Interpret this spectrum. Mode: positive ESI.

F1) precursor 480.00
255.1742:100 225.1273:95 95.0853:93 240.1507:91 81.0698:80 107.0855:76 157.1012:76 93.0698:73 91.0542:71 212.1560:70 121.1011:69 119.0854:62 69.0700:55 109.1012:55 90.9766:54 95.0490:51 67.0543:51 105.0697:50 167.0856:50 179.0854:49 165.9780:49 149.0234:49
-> By mass alone: 157.1012 C12H13+, 121.1011 C9H13+, 119.0854 C9H11+, 109.1012 C8H13+, 107.0855 C8H11+, 105.0697 C8H9+, 95.0853 C7H11+, 95.0490 C6H7O+, 93.0698 C7H9+, 91.0542 C7H7+, 81.0698 C6H9+, 69.0700 C5H9+, 67.0543 C5H7+. Commonly read as 91.0542 (benzyl or tropylium), though other structures fit. No formula scored well. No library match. Retention 18.2 min.

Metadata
Source given for the study: Water
Study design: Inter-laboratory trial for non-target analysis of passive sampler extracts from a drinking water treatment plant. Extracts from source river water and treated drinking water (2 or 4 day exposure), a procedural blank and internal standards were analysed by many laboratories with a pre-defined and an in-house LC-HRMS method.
Method: in-house method, reversed-phase LC-HRMS
Material: drinking water passive sampler extract
Keywords: Network
